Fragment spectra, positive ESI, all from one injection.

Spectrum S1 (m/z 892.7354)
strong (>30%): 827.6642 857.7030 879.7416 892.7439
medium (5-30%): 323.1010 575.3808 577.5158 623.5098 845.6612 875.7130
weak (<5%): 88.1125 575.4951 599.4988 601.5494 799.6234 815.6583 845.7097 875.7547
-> Neutral losses: NH3 to 875.7130, H2O + NH3 to 857.7030. Low-mass fragments fit 88.1125 C5H14N+. No confident formula. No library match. Observed at 10.4 min.

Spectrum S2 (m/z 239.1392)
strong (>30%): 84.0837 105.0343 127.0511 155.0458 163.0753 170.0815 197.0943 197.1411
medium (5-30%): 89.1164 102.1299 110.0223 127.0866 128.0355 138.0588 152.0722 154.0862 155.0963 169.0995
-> No confident formula. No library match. Observed at 8.0 min.

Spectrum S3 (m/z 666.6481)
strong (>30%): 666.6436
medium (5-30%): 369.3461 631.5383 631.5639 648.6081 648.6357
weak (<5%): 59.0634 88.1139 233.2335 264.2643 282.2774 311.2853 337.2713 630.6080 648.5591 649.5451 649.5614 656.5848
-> Reads as inorganic or metal-containing ion. This scan alone may not settle the call. Estimated probability 0.78. Observed at 8.3 min.

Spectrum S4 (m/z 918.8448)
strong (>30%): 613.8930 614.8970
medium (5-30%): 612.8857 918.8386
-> Best ion formula, uncertain: C58H112NO6+. This scan alone may not settle the call. Much of the strong signal is not assigned to this ion. Observed at 10.4 min.

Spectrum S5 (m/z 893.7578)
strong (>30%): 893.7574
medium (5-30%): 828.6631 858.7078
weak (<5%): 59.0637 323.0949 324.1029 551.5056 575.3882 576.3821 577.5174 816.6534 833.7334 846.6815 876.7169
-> The ion is C56H102NaO6+. This ion alone may not settle the call. Observed at 10.6 min.

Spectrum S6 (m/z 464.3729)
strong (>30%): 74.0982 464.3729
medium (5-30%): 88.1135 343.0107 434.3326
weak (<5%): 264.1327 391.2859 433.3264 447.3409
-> Best ion formula, uncertain: C28H50NO4+. This scan alone may not settle the call. Observed at 7.8 min.

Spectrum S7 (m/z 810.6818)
strong (>30%): 630.6205 [C42H80NO2+] 792.6706 [C48H90NO7+ loss of H2O]
medium (5-30%): 184.0738 264.2698 [C18H34N+] 612.6083 [C42H78NO+] 627.5871 648.6232 751.5897
weak (<5%): 600.6163 669.6161 750.6079 751.5184 751.5533
-> A weak lead: HexCer 42:2;O2, C48H91NO8, [M+H]+. Estimated probability 0.54. Observed at 7.9 min.

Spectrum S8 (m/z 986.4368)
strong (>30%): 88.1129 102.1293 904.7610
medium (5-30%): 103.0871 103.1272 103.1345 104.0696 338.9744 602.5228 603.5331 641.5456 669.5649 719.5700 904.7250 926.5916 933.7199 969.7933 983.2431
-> Low-mass fragments fit 103.0871 C4H11N2O+, 88.1129 C5H14N+. No confident formula. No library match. Observed at 10.5 min.

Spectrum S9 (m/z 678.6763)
strong (>30%): 660.6635 [C44H86NO2+ loss of H2O] 678.6753 [precursor]
medium (5-30%): 264.2687 [C18H34N+] 642.6541 [C44H84NO+ loss of 2 H2O] 643.6396 [C44H83O2+ loss of H2O + NH3]
weak (<5%): 282.2791 [C18H36NO+]
-> A weak lead: Cer 44:1;O2, C44H87NO3, [M+H]+. Estimated probability 0.66. Observed at 9.3 min.

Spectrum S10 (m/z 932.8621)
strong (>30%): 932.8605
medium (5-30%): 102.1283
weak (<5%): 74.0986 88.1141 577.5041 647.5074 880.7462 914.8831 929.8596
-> Best ion formula, uncertain: C59H114NO6+. This scan alone may not settle the call. Estimated probability 0.79. Observed at 10.4 min.

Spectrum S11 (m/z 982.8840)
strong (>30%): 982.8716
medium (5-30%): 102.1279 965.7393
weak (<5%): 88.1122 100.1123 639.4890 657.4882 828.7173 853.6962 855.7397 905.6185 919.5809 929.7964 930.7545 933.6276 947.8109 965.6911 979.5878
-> Best ion formula, uncertain: C63H116NO6+. This scan alone may not settle the call. Estimated probability 0.80. Observed at 10.3 min.

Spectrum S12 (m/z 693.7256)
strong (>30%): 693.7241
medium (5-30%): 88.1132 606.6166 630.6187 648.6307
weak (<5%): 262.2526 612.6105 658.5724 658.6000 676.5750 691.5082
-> Reads as inorganic or metal-containing ion. This scan alone may not settle the call. Estimated probability 0.78. Observed at 8.6 min.

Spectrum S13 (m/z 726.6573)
strong (>30%): 726.6588 [precursor]
medium (5-30%): 88.1128 685.4310
weak (<5%): 102.1302 310.3077 335.1279 336.1429 363.3003 413.2642 414.2733 611.5435 658.6213 664.8260 666.4628 668.6581 [C42H86NO4+ loss of C2H2O2] 695.8523 709.5017 709.5762
-> The ion is C44H88NO6+. Class: Glycerolipids. This scan alone may not settle the call. Estimated probability 0.92. Observed at 8.7 min.

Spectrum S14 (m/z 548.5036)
strong (>30%): 149.0597 [C9H9O2+] 419.3518 [C27H47O3+] 475.4146 [C31H55O3+ loss of C4H11N] 548.5044 [precursor]
medium (5-30%): 107.0494 [C7H7O+] 163.1121 [C11H15O+] 167.0700 [C9H11O3+] 531.4775 [C35H63O3+ loss of NH3]
weak (<5%): 205.1216
-> [M+NH4]+ of C35H62O3; probably Irganox 1076, CCCCCCCCCCCCCCCCCCOC(=O)CCc1cc(C(C)(C)C)c(O)c(C(C)(C)C)c1 or a near isomer. Class: Fatty Acyls. Estimated probability 0.87. Observed at 8.1 min.
Candidates for C35H62O3 [M+NH4]+, with the chance of each: Irganox 1076, CCCCCCCCCCCCCCCCCCOC(=O)CCc1cc(C(C)(C)C)c(O)c(C(C)(C)C)c1: 0.39 | octadecyl 3-(2,3-ditert-butyl-4-hydroxyphenyl)propanoate, CCCCCCCCCCCCCCCCCCOC(=O)CCc1ccc(O)c(C(C)(C)C)c1C(C)(C)C: 0.03 | something else: 0.58

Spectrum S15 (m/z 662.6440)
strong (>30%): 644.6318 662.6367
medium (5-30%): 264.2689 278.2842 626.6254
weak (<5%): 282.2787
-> Best ion formula, uncertain: C43H84NO3+. This scan alone may not settle the call. Observed at 8.7 min.

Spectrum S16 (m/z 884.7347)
strong (>30%): 575.5021 [C37H67O4+] 884.7331 [precursor]
medium (5-30%): 573.4870 [C37H65O4+] 867.7113 [C55H95O7+ loss of NH3]
weak (<5%): 611.4641
-> Best ion formula, uncertain: C55H98NO7+. Observed at 9.5 min.

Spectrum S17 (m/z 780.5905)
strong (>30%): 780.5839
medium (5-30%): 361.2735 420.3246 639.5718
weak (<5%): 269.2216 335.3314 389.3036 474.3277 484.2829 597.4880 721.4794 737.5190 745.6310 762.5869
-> Neutral losses: C2H8NO4P to 639.5718. No confident formula. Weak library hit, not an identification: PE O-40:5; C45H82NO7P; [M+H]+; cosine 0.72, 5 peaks. Observed at 7.8 min.

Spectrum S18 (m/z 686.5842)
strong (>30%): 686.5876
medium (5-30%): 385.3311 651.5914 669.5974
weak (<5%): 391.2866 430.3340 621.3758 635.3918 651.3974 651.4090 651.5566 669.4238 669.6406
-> The ion is C42H81KNO3+. This ion alone may not settle the call. Observed at 8.5 min.

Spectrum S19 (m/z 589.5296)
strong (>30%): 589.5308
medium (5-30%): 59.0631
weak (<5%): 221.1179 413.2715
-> The ion is C37H69N2O3+. This ion alone may not settle the call. Observed at 8.2 min.

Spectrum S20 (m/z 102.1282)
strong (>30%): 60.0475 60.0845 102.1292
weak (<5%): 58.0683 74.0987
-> Best ion formula, uncertain: C6H16N+. Observed at 8.0 min.

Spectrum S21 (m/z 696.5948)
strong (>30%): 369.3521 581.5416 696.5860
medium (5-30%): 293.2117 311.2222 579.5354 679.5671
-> Formula candidates: C45H78NO4+ 0.53. The first would be C45H74O4 as [M+NH4]+. If C45H78NO4+: fragment formulas: 679.5671 C45H75O4+, 579.5354 C37H71O4+, 369.3521 C27H45+, 311.2222 C18H31O4+, 293.2117 C18H29O3+. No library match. Observed at 8.8 min.

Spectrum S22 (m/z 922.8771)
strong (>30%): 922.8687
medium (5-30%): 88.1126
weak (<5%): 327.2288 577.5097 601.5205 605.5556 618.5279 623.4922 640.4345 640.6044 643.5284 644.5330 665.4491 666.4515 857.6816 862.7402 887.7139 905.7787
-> Low-mass fragments fit 88.1126 C5H14N+. No confident formula. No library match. Observed at 10.6 min.

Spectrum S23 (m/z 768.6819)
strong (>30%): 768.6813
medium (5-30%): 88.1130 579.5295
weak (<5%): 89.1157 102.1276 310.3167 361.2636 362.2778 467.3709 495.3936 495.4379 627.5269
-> Low-mass fragments fit 102.1276 C6H16N+, 88.1130 C5H14N+. No confident formula. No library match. Observed at 8.7 min.

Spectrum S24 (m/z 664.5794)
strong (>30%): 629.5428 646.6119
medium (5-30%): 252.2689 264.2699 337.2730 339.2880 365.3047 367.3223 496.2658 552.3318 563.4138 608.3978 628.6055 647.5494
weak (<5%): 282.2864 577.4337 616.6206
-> Neutral losses: H2O + NH3 to 629.5428, HCl to 628.6055. No confident formula. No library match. Observed at 8.2 min.

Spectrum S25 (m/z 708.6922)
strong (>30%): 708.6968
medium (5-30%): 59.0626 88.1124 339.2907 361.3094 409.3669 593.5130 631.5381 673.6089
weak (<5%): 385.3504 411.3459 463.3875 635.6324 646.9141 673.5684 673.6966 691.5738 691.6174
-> Low-mass fragments fit 88.1124 C5H14N+. No confident formula. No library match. Observed at 9.0 min.

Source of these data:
Source: Homo sapiens
Study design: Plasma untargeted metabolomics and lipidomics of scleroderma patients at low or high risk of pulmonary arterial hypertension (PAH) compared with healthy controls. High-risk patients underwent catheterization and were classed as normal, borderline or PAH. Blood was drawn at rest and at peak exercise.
Sample: material: plasma; clinical group: scleroderma, high risk, borderline pulmonary pressures; method: reversed-phase LC-MS, positive mode, QTOF; treatment: peak exercise
Study: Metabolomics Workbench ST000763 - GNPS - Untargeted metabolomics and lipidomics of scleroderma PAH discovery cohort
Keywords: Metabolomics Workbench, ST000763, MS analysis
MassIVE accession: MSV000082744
